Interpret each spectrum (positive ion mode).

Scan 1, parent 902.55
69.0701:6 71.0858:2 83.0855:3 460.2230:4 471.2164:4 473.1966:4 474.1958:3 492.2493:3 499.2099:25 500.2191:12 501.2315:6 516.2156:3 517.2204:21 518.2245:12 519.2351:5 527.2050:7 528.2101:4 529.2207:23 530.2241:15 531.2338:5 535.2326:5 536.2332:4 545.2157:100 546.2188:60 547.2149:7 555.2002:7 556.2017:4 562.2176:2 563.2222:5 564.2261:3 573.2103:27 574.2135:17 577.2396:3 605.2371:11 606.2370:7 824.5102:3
C55H73N4O7+; most likely C55H72N4O7 as [M+H]+. No structure assigned. The selected precursor is its M+1 isotope peak. Observed at 0.8 min.

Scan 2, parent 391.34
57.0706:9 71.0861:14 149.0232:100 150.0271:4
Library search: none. Formula: undetermined. Small ions: 149.0232 C8H5O3+, 71.0861 C5H11+. Observed at 0.1 min.

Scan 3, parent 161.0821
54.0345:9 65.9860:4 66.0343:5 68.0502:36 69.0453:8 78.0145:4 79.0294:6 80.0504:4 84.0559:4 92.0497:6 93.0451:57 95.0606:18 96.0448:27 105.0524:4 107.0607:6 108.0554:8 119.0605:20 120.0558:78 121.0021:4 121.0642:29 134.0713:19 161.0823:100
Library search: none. Formula: undetermined. Small ions: 134.0713 C7H8N3+, 120.0558 C6H6N3+, 119.0605 C7H7N2+, 108.0554 C5H6N3+, 107.0607 C6H7N2+, 96.0448 C5H6NO+, 93.0451 C5H5N2+, 92.0497 C6H6N+, 79.0294 C4H3N2+, 69.0453 C3H5N2+, 66.0343 C4H4N+. Observed at 0.3 min.

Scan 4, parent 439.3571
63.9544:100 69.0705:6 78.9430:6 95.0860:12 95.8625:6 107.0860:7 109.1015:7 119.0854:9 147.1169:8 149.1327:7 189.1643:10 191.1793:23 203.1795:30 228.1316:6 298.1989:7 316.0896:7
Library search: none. Formula: undetermined. Small ions: 149.1327 C11H17+, 119.0854 C9H11+, 109.1015 C8H13+, 107.0860 C8H11+, 95.0860 C7H11+. Observed at 0.3 min.

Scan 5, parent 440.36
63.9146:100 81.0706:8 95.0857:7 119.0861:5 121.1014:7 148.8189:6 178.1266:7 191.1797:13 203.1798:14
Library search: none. Formula: undetermined. Small ions: 119.0861 C9H11+, 95.0857 C7H11+. Observed at 0.4 min.

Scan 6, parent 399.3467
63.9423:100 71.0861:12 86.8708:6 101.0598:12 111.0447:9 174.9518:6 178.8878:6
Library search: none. Formula: undetermined. Small ions: 111.0447 C6H7O2+, 101.0598 C5H9O2+, 71.0861 C5H11+. Observed at 0.0 min.

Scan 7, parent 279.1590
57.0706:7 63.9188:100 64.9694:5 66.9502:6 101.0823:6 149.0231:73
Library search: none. Formula: undetermined. Small ions: 149.0231 C8H5O3+, 101.0823 C3H9N4+. Observed at 0.7 min.

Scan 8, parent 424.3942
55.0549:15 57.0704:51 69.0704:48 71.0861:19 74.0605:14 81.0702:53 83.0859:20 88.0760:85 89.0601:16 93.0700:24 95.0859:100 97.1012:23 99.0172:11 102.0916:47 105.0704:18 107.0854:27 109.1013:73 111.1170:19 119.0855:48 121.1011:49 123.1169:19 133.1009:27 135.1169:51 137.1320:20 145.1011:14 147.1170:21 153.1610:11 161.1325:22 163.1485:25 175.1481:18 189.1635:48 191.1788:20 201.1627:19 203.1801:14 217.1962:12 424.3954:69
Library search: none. Formula: undetermined. Small ions: 163.1485 C12H19+, 161.1325 C12H17+, 123.1169 C9H15+, 119.0855 C9H11+, 111.1170 C8H15+, 109.1013 C8H13+, 107.0854 C8H11+, 105.0704 C8H9+, 102.0916 C5H12NO+, 97.1012 C7H13+, 95.0859 C7H11+, 93.0700 C7H9+, 89.0601 C4H9O2+, 88.0760 C4H10NO+, 83.0859 C6H11+, 81.0702 C6H9+, 74.0605 C3H8NO+, 71.0861 C5H11+, 69.0704 C5H9+, 57.0704 C4H9+. Observed at 0.8 min.

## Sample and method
Species: Euphorbiaceae
Acquired on: Q-Exactive Plus
Preparation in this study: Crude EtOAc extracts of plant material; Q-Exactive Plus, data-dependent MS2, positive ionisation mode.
Material: plant crude extract
Extract: ethyl acetate
Setting: New Caledonia
Method: Q-Exactive Plus, ddMS2, positive mode
Title: New Caledonian Euphorbiaceae part1
Accession: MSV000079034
